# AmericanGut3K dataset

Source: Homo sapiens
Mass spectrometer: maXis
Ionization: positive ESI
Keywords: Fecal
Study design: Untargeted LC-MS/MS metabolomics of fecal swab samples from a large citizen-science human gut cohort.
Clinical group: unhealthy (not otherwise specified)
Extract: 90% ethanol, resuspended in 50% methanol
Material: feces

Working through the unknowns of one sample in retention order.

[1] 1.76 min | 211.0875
211.0872; 100 C13H11N2O+ (precursor),
196.0641; 14 C12H8N2O+•,
168.0679; 14 C11H8N2+•,
183.0921; 9 C12H11N2+ (loss of CO),
197.0702; 4,
169.0704; 2,
155.9756; 1,
137.9291; 1,
110.0629; 1,
133.0861; 1,
168.0249; 1,
170.0179; 1,
178.0425; 1,
138.1274; 1
Assignment: Ion C13H11N2O+, likely [M+H]+ of C13H10N2O; structure open. This scan alone may not settle the call. (p = 0.91).
Structure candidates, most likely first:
Pyocyanin, C[n+]1c2ccccc2nc2c([O-])cccc21 as [M+H]+ (20%)
C[n+]1c2ccccc2nc2cc(O)ccc21 as [M]+ (4%)
something else (76%)

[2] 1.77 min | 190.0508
190.0497; 100 C10H8NO3+ (precursor),
162.0566; 95 C9H8NO2+ (loss of CO),
144.0445; 23 C9H6NO+ (loss of CH2O2),
153.1035; 6,
121.9644; 5,
177.0082; 4,
105.9670; 4
Assignment: Tentatively Kynurenic acid, O=C(O)c1cc(=O)c2ccccc2[nH]1 (C10H7NO3, [M+H]+). (p = 0.57).
Structure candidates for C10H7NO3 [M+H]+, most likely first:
Kynurenic acid, O=C(O)c1cc(=O)c2ccccc2[nH]1 (57%)
8-hydroxy-2-quinolinecarboxylic acid, O=C(O)c1ccc2cccc(O)c2n1 (11%)
something else (32%)

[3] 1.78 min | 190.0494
190.0502; 100 C10H8NO3+ (precursor),
162.0556; 95 C9H8NO2+ (loss of CO),
144.0459; 16 C9H6NO+ (loss of CH2O2),
163.0577; 15,
116.0518; 10,
172.0437; 9,
167.9725; 6,
180.0393; 5,
143.0620; 5,
146.0624; 4,
120.9649; 4,
87.0434; 4
Assignment: Tentatively Kynurenic acid, O=C(O)c1cc(=O)c2ccccc2[nH]1 (C10H7NO3, [M+H]+). This scan alone may not settle the call. (p = 0.54).
Structure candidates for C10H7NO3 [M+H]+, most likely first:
Kynurenic acid, O=C(O)c1cc(=O)c2ccccc2[nH]1 (54%)
8-hydroxy-2-quinolinecarboxylic acid, O=C(O)c1ccc2cccc(O)c2n1 (10%)
something else (36%)

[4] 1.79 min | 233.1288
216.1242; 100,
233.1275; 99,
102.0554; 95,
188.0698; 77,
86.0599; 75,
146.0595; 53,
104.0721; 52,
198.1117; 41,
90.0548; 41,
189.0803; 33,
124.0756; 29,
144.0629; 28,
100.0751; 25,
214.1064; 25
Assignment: By mass alone: 104.0721 C4H10NO2+, 102.0554 C4H8NO2+, 86.0599 C4H8NO+.

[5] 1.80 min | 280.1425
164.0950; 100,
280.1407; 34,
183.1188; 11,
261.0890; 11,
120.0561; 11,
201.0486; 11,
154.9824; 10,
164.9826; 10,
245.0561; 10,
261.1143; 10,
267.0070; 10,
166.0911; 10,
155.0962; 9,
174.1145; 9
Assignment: Not annotated.

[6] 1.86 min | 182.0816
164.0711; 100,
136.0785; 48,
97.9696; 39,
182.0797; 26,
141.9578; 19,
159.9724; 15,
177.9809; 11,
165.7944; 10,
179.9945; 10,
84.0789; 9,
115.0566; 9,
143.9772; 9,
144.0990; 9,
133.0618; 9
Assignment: Tentative composition C9H12NO3+.

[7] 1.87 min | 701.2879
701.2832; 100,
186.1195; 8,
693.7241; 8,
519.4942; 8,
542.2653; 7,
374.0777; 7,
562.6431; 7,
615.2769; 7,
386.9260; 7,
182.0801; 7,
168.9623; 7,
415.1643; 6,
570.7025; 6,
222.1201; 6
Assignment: Tentative composition C27H50NaO19+. Another ion of the same compound would help confirm this.

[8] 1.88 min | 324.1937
182.0821; 100 C9H12NO3+ (loss of C7H14N2O),
164.0708; 61 C9H10NO2+ (loss of C7H16N2O2),
136.0750; 27,
213.1241; 8 C10H17N2O3+ (loss of C6H9NO),
183.0871; 6,
165.0725; 5
Assignment: Tentative composition C16H26N3O4+. (p = 0.76)

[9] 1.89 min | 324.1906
182.0820; 100 C9H12NO3+ (loss of C7H14N2O),
164.0719; 85 C9H10NO2+ (loss of C7H16N2O2),
136.0775; 23,
165.0741; 18,
183.0846; 10,
126.0922; 7 C7H12NO+ (loss of C9H14N2O3),
211.1550; 5,
306.1480; 4,
166.0838; 4 C4H12N3O4+ (loss of C12H14)
Assignment: Tentative composition C16H26N3O4+. (p = 0.76)

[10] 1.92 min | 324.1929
182.0820; 100 C9H12NO3+ (loss of C7H14N2O),
164.0715; 67 C9H10NO2+ (loss of C7H16N2O2),
136.0773; 32 C8H10NO+ (loss of C8H16N2O3),
225.1252; 10 C11H17N2O3+ (loss of C5H9NO),
183.0846; 7,
165.0716; 5 C13H9+ (loss of C3H17N3O4)
Assignment: Tentative composition C16H26N3O4+. (p = 0.76)

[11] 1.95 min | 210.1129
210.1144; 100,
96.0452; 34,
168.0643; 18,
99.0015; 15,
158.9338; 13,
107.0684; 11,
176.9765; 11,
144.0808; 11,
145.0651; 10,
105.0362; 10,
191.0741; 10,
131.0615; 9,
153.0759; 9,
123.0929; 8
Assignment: Ion C11H16NO3+, likely [M+H]+ of C11H15NO3; structure open.

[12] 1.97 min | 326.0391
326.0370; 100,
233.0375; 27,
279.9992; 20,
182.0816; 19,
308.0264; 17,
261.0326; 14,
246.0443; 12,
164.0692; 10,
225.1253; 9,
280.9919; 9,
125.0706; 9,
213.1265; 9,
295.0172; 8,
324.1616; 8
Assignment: Tentative composition C11H12N5O3S2+. This scan alone may not settle the call.

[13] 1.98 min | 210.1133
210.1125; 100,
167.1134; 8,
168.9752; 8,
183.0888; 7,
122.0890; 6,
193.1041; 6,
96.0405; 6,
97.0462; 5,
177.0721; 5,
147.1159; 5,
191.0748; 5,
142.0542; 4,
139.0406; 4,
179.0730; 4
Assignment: Tentative composition C11H16NO3+. This scan alone may not settle the call.

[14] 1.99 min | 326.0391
326.0381; 100 C11H12N5O3S2+ (precursor),
233.0390; 21,
308.0284; 18 C11H10N5O2S2+ (loss of H2O),
261.0312; 16 C10H7N5O2S+•,
295.0166; 13,
246.0446; 12 C10H8N5OS+ (loss of CH4O2S),
279.9973; 11 C9H6N5O2S2+ (loss of C2H6O),
225.1235; 8,
265.0120; 7,
260.0217; 5,
252.0076; 4,
211.1456; 4,
324.1657; 4,
297.0154; 4
Assignment: Likely Urothion, CSc1c(C(O)CO)sc2nc3nc(N)[nH]c(=O)c3nc12 (C11H11N5O3S2, [M+H]+). (p = 0.72).
Structure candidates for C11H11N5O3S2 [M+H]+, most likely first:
Urothion, CSc1c(C(O)CO)sc2nc3nc(N)[nH]c(=O)c3nc12 (72%)
something else (28%)

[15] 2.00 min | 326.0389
326.0392; 100 C11H12N5O3S2+ (precursor),
308.0273; 27 C11H10N5O2S2+ (loss of H2O),
246.0471; 24 C10H8N5OS+ (loss of CH4O2S),
233.0374; 23 C9H7N5OS+•,
280.0000; 19,
295.0205; 13 C10H9N5O2S2+•,
261.0331; 10 C10H7N5O2S+•,
263.9987; 8,
234.0439; 7,
260.0286; 6 C7H10N5O2S2+ (loss of C4H2O),
251.9995; 4,
265.0073; 4,
232.0352; 4,
309.0237; 4
Assignment: Likely Urothion, CSc1c(C(O)CO)sc2nc3nc(N)[nH]c(=O)c3nc12 (C11H11N5O3S2, [M+H]+). (p = 0.76).
Structure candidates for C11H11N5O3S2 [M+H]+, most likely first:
Urothion, CSc1c(C(O)CO)sc2nc3nc(N)[nH]c(=O)c3nc12 (76%)
something else (24%)

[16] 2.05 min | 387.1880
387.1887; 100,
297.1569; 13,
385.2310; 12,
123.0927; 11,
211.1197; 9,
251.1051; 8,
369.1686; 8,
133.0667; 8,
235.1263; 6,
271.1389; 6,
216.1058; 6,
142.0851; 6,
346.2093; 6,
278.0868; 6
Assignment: Composition C16H27N4O7+; not identified further. This scan alone may not settle the call.

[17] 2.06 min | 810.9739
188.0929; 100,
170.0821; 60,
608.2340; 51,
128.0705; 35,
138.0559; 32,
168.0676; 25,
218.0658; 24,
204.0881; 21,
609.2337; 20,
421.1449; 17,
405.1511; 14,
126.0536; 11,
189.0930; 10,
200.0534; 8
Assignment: By mass alone: 138.0559 C7H8NO2+.

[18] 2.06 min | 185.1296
126.0912; 100 C7H12NO+ (loss of C2H5NO),
185.1297; 69 C9H17N2O2+ (precursor),
83.0864; 23 C6H11+ (loss of C3H6N2O2),
140.1063; 9,
127.0985; 9,
166.0880; 9,
159.0367; 6,
163.0768; 6,
170.0777; 6,
163.9212; 5,
149.1004; 5,
168.1015; 5,
128.0473; 4,
83.0518; 4
Assignment: Ion C9H17N2O2+, likely [M+H]+ of C9H16N2O2; structure open. This scan alone may not settle the call. (p = 0.80).
Structure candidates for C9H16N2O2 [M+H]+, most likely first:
N-[3-(2-oxopyrrolidin-1-yl)propyl]acetamide, CC(=O)NCCCN1CCCC1=O (36%)
something else (64%)

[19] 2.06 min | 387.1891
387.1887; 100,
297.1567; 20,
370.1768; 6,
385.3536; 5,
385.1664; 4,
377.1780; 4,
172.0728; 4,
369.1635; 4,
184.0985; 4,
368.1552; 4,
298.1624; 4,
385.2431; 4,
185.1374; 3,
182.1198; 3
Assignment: Tentative composition C16H27N4O7+. This scan alone may not settle the call.

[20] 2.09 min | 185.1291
185.1289; 100 C9H17N2O2+ (precursor),
126.0929; 82 C7H12NO+ (loss of C2H5NO),
168.1027; 20 C9H14NO2+ (loss of NH3),
83.0868; 13 C6H11+ (loss of C3H6N2O2),
124.0755; 7 C7H10NO+ (loss of C2H7NO),
169.1066; 6,
164.0483; 4,
182.0612; 4,
169.0802; 4,
141.9620; 4,
159.9742; 4,
181.9506; 3,
127.0840; 3
Assignment: Ion C9H17N2O2+, likely [M+H]+ of C9H16N2O2; structure open. This scan alone may not settle the call. (p = 0.81)

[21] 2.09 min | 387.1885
387.1883; 100,
297.1594; 10 C15H23NO5+•,
298.1612; 4,
132.0664; 4 C5H10NO3+,
259.1283; 4,
369.1818; 3,
237.1311; 3,
236.1381; 3,
385.1855; 3,
260.1261; 3 C10H18N3O5+ (loss of C6H9NO2),
379.7169; 2,
206.1191; 2 C12H16NO2+ (loss of C4H11N3O5),
225.1219; 2,
156.0793; 2
Assignment: Ion C16H27N4O7+, likely [M+H]+ of C16H26N4O7; structure open. This scan alone may not settle the call. (p = 0.83).
Structure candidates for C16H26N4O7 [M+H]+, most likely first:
CC(C)C(NC(=O)C1CCCN1C(=O)CNC(=O)C(N)CC(=O)O)C(=O)O (in silico) (14%)
something else (86%)

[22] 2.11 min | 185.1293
185.1296; 100 C9H17N2O2+ (precursor),
126.0917; 60 C7H12NO+ (loss of C2H5NO),
166.0901; 16,
168.1018; 7 C9H14NO2+ (loss of NH3),
94.0736; 6,
110.0709; 6,
139.0815; 6,
175.0672; 6,
109.0302; 5,
143.9627; 5,
136.9520; 5,
111.0801; 5 C7H11O+ (loss of C2H6N2O),
125.0801; 4,
167.1079; 4
Assignment: Tentative composition C9H17N2O2+. (p = 0.60)

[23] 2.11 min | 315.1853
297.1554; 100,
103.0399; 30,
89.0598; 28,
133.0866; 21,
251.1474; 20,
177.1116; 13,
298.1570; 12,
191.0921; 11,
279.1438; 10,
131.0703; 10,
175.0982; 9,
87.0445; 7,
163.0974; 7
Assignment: Probably not a sample metabolite as such: magnesium adduct ion, MgC15H31O3S+. (p = 0.50)

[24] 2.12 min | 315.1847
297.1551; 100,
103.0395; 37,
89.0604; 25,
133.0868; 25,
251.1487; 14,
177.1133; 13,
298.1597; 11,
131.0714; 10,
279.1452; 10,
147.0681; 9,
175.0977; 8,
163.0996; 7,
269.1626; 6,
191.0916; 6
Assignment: Probably not a sample metabolite as such: magnesium adduct ion, MgC15H31O3S+. (p = 0.50)

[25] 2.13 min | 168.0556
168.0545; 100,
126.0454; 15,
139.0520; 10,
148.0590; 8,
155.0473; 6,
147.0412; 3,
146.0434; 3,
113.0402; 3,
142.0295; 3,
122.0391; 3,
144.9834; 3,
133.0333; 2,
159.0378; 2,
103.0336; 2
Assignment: Losses from the precursor: C2H2O to 126.0454.

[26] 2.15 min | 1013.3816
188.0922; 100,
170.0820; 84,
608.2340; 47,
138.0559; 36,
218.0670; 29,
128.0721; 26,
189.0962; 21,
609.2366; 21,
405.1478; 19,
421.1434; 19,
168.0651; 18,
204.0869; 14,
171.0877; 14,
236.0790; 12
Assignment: By mass alone: 138.0559 C7H8NO2+, 128.0721 C6H10NO2+.

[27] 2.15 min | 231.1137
158.0973; 100 C11H12N+ (loss of C2H3NO2),
231.1126; 55 C13H15N2O2+ (precursor),
188.0712; 43 C11H10NO2+ (loss of C2H5N),
214.0863; 31 C13H12NO2+ (loss of NH3),
168.0842; 22,
130.0655; 15 C9H8N+ (loss of C4H7NO2),
154.0631; 12,
143.0749; 11,
169.0883; 11,
145.0858; 10,
144.0798; 10,
172.0748; 9,
215.0924; 9,
115.0499; 8 C4H7N2O2+ (loss of C9H8)
Assignment: Tentatively Tetrahydroharman-3-carboxylic acid, CC1NC(C(=O)O)Cc2c1[nH]c1ccccc21 (C13H14N2O2, [M+H]+). Likely class: Harmala alkaloids. This scan alone may not settle the call. (p = 0.68).
Structure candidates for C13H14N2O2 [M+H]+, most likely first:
Tetrahydroharman-3-carboxylic acid, CC1NC(C(=O)O)Cc2c1[nH]c1ccccc21 (68%)
something else (32%)

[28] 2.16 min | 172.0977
172.0981; 100 C8H14NO3+ (precursor),
126.0926; 87 C7H12NO+ (loss of CH2O2),
83.0855; 16 C6H11+ (loss of C2H3NO3),
125.9873; 5,
83.0492; 4 C5H7O+ (loss of C3H7NO2)
Assignment: Ion C8H14NO3+, likely [M+H]+ of C8H13NO3; structure open. This scan alone may not settle the call. (p = 0.86)

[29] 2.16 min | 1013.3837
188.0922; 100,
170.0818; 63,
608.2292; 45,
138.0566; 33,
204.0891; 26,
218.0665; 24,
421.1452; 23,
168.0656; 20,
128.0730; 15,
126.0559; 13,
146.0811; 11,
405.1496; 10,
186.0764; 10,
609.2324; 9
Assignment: By mass alone: 146.0811 C6H12NO3+, 138.0566 C7H8NO2+, 126.0559 C6H8NO2+.
